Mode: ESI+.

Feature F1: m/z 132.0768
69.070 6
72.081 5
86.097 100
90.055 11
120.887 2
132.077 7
The ion is C4H10N3O2+. Much of the strong signal is not assigned to this ion. The spectrum may be mixed. Eluted at 24.1 min. CE 53.

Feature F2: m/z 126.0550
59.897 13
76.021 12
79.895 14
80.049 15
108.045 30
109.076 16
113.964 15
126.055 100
The ion is C6H8NO2+. Eluted at 24.2 min. CE 53.

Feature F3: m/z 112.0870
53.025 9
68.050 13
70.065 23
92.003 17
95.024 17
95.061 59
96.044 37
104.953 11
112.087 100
C5H10N3+; most likely C5H9N3 as [M+H]+. No structure assigned. Confidence 0.70. Eluted at 24.6 min. CE 53.
Annotated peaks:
68.050 = C4H6N+ loss of CH4N2
70.065 = C4H8N+ loss of CH2N2
95.061 = C5H7N2+ loss of NH3
112.087 = C5H10N3+ precursor
Structure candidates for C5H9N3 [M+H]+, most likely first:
0.14 2,5-dihydropyrrole-1-carboximidamide, N=C(N)N1CC=CC1
0.06 5-imino-3,4-dihydro-2H-pyridin-6-amine, N=C1CCCN=C1N
0.80 none of these

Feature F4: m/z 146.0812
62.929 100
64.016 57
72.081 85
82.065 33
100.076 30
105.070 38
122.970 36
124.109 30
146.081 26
C6H12NO3+; most likely C6H11NO3 as [M+H]+. No structure assigned. Likely class: Carboxylic acids and derivatives. Confidence 0.91. The spectrum may be mixed. Eluted at 24.7 min. CE 53.
Annotated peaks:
72.081 = C4H10N+ loss of C2H2O3
82.065 = C5H8N+ loss of CH2O2 + H2O
100.076 = C5H10NO+ loss of CH2O2
146.081 = C6H12NO3+ precursor
Structure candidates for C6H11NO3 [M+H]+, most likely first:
0.07 O=C(O)C1CCC(O)CN1
0.05 3-amino-4-methyl-2-oxopentanoic acid, CC(C)C(N)C(=O)C(=O)O
0.05 2-formamido-3-methylbutanoic acid, CC(C)C(NC=O)C(=O)O
0.83 none of these

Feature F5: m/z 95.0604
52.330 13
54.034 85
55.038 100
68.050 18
The ion is C5H7N2+. Much of the strong signal is not assigned to this ion. Eluted at 25.0 min. CE 53.

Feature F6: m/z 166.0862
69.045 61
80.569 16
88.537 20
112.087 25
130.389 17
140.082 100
Tentative composition C9H12NO2+. Much of the strong signal is not assigned to this ion. Eluted at 25.8 min. CE 53.

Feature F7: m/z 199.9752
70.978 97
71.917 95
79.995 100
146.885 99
Reads as inorganic or metal-containing ion. Confidence 0.65. Eluted at 26.8 min. CE 53.

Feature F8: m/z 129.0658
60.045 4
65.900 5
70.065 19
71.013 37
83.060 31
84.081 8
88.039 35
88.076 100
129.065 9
The ion is C5H9N2O2+. Likely class: Carboxylic acids and derivatives. Confidence 1.00. Eluted at 27.1 min. CE 53.
Annotated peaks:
60.045 = C2H6NO+ loss of C3H3NO
70.065 = C4H8N+ loss of CHNO2
71.013 = C3H3O2+ loss of C2H6N2
83.060 = C4H7N2+ loss of CH2O2
88.039 = C3H6NO2+ loss of C2H3N
129.065 = C5H9N2O2+ precursor

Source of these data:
Species: Mus musculus
Acquired on: Thermo Q Exactive Orbitrap
Study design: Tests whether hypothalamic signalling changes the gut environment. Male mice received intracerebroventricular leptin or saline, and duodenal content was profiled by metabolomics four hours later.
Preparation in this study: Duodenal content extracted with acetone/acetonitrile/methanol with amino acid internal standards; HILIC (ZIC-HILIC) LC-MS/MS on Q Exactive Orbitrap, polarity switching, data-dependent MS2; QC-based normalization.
Sample: dose: 3 µg per mouse; treatment: intracerebroventricular leptin; time: 4 h after injection; material: duodenum intestinal content
Project: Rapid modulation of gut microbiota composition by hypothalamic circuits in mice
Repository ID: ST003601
